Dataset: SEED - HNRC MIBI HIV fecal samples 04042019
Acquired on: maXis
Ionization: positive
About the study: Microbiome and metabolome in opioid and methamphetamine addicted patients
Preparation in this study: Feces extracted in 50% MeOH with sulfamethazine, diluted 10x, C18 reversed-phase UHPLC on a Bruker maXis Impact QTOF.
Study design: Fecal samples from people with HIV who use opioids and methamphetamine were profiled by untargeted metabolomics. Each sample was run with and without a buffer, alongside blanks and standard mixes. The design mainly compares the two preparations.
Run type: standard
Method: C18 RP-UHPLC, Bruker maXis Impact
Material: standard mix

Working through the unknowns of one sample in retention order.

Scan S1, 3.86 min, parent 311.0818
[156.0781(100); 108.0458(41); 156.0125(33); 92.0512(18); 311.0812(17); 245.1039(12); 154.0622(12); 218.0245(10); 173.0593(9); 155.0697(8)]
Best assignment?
[M+H]+ of C12H14N4O4S, probably Sulfadimethoxine, COc1cc(NS(=O)(=O)c2ccc(N)cc2)nc(OC)n1. Likely class: Benzene and substituted derivatives. (p = 0.79).
Peaks:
311.0812: precursor
245.1039: C12H13N4O2+ loss of H2O2S
156.0125: C6H6NO2S+ from *S(=O)(=O)c1ccc(N)cc1
155.0697: C8H11O3+ loss of C4H4N4OS
Structure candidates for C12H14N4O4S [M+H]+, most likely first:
Sulfadimethoxine, COc1cc(NS(=O)(=O)c2ccc(N)cc2)nc(OC)n1: 0.79
sulphamoprine, COc1cc(OC)nc(NS(=O)(=O)c2ccc(N)cc2)n1: 0.09
Sulfadoxine, COc1ncnc(NS(=O)(=O)c2ccc(N)cc2)c1OC: 0.05
none of these: 0.07

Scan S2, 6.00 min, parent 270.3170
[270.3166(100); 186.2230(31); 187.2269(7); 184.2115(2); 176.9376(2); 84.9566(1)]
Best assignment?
Tentative composition C18H40N+. Likely class: Organonitrogen compounds. This scan alone may not settle the call. (p = 0.89).
Peaks:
270.3166: precursor
186.2230: C12H28N+ loss of C6H12

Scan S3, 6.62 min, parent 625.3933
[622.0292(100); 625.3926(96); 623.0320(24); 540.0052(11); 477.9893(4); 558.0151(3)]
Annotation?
Ion formula C32H58NaO10+; adduct and structure open. Another ion of the same compound would help confirm this. Some main peaks are unassigned, so the spectrum may be mixed.

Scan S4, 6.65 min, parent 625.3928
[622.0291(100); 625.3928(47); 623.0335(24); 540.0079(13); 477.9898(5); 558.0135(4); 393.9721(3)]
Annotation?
Ion formula C32H58NaO10+; adduct and structure open. Another ion of the same compound would help confirm this. Some main peaks are unassigned, so the spectrum may be mixed.

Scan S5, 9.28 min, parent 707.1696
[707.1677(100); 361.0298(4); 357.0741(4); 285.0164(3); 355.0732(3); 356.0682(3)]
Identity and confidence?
Likely siloxane background ion. This scan alone may not settle the call. (p = 0.93)

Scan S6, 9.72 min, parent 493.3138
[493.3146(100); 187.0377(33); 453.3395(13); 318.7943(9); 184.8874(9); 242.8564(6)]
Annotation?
Ion formula C26H46NaO7+; adduct and structure open. Another ion of the same compound would help confirm this.

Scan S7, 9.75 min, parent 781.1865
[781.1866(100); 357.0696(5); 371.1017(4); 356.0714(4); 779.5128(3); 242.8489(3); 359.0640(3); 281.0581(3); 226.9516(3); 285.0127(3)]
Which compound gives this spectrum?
Likely siloxane background ion. This scan alone may not settle the call. (p = 0.93)

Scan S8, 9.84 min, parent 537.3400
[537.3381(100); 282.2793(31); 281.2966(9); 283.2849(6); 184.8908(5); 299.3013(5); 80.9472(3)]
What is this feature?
Tentative composition C28H50NaO8+. Another ion of the same compound would help confirm this.

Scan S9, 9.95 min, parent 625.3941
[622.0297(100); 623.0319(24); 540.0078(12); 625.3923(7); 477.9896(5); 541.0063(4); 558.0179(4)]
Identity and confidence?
Ion formula C32H58NaO10+; adduct and structure open. Another ion of the same compound would help confirm this. Some main peaks are unassigned, so the spectrum may be mixed.

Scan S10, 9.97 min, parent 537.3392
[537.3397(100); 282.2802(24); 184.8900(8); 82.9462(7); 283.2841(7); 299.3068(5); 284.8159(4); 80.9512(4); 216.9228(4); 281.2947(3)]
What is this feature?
Ion formula C28H50NaO8+; adduct and structure open. Another ion of the same compound would help confirm this.

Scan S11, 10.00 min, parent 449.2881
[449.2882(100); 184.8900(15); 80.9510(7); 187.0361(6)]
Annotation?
Ion formula C24H42NaO6+; adduct and structure open. Another ion of the same compound would help confirm this.

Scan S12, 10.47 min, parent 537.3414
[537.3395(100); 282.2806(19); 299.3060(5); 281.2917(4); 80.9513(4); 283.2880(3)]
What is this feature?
Ion formula C28H50NaO8+; adduct and structure open. Another ion of the same compound would help confirm this.

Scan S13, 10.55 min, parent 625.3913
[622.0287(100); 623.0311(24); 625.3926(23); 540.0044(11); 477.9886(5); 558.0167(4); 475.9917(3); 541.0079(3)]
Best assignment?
Ion formula C32H58NaO10+; adduct and structure open. Another ion of the same compound would help confirm this. Some main peaks are unassigned, so the spectrum may be mixed.

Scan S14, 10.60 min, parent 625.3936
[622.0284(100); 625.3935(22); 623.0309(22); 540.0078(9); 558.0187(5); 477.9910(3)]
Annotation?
Ion formula C32H58NaO10+; adduct and structure open. Another ion of the same compound would help confirm this. Some main peaks are unassigned, so the spectrum may be mixed.

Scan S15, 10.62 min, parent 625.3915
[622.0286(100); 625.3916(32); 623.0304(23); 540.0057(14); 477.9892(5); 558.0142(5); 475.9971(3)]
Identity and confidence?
Ion formula C32H58NaO10+; adduct and structure open. Another ion of the same compound would help confirm this. Some main peaks are unassigned, so the spectrum may be mixed.

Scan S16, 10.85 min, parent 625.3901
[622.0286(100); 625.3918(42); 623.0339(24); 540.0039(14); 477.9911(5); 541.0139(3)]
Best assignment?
Ion formula C32H58NaO10+; adduct and structure open. Another ion of the same compound would help confirm this. Some main peaks are unassigned, so the spectrum may be mixed.

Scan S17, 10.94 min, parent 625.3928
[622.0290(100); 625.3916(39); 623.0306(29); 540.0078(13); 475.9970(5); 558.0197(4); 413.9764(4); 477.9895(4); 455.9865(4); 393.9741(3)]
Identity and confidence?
Ion formula C32H58NaO10+; adduct and structure open. Another ion of the same compound would help confirm this. Some main peaks are unassigned, so the spectrum may be mixed.

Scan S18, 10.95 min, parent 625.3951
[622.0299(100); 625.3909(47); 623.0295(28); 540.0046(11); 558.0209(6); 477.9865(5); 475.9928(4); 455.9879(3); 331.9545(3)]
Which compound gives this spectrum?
Ion formula C32H58NaO10+; adduct and structure open. Another ion of the same compound would help confirm this. Some main peaks are unassigned, so the spectrum may be mixed.

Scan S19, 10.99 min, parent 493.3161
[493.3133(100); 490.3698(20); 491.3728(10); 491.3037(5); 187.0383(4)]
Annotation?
Tentative composition C26H46NaO7+. Another ion of the same compound would help confirm this.

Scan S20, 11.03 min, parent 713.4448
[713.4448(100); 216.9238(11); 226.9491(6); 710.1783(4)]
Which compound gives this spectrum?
Tentative composition C36H66NaO12+. Another ion of the same compound would help confirm this.

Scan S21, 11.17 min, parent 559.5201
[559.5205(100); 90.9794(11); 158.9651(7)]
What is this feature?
Likely inorganic or metal-containing ion. This scan alone may not settle the call. (p = 0.76)

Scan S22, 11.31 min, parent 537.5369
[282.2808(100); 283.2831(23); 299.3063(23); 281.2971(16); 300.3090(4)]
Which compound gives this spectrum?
Tentatively N-[2-(hexadecanoylamino)ethyl]hexadecanamide, CCCCCCCCCCCCCCCC(=O)NCCNC(=O)CCCCCCCCCCCCCCC or a related isomer (C34H68N2O2, [M+H]+). Likely class: Fatty Acyls. (p = 0.68).
Peaks:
299.3063: C18H39N2O+
282.2808: C18H36NO+
281.2971: C18H37N2+
Structure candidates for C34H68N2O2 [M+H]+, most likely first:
N-[2-(hexadecanoylamino)ethyl]hexadecanamide, CCCCCCCCCCCCCCCC(=O)NCCNC(=O)CCCCCCCCCCCCCCC: 0.68
none of these: 0.32

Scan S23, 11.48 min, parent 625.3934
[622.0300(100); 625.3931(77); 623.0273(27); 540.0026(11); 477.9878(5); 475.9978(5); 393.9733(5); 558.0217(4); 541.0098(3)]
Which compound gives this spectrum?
Tentative composition C32H58NaO10+. Another ion of the same compound would help confirm this. Some main peaks are unassigned, so the spectrum may be mixed.

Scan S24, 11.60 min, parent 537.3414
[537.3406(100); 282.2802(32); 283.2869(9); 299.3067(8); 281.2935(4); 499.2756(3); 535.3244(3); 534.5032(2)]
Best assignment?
Ion formula C28H50NaO8+; adduct and structure open. Another ion of the same compound would help confirm this.

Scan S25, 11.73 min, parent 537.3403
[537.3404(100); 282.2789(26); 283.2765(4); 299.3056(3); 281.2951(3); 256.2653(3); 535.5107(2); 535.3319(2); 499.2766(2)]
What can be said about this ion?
Tentative composition C28H50NaO8+. Another ion of the same compound would help confirm this.

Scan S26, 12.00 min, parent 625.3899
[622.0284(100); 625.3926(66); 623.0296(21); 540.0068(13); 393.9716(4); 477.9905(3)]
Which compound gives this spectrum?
Ion formula C32H58NaO10+; adduct and structure open. Another ion of the same compound would help confirm this. Some main peaks are unassigned, so the spectrum may be mixed.

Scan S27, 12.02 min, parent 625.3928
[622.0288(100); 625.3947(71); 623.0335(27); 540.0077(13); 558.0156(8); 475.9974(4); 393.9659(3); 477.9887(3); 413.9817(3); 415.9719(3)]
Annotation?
Ion formula C32H58NaO10+; adduct and structure open. Another ion of the same compound would help confirm this. Some main peaks are unassigned, so the spectrum may be mixed.

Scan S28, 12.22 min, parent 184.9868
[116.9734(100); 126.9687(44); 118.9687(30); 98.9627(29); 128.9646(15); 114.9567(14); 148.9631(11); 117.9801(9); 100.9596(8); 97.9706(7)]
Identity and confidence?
Likely inorganic or metal-containing ion. (p = 0.80)

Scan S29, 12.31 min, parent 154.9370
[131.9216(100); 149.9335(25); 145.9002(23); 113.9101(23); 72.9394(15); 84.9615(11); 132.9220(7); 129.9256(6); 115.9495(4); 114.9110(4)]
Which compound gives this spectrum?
Likely inorganic or metal-containing ion. (p = 0.80)

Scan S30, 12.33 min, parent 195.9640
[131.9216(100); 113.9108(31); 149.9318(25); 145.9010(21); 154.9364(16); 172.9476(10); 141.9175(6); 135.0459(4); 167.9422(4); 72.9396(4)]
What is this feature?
Likely inorganic or metal-containing ion. (p = 0.80)

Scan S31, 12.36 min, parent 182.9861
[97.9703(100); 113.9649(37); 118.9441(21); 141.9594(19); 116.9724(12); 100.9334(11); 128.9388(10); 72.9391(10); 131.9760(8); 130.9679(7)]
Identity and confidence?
Likely inorganic or metal-containing ion. (p = 0.80)
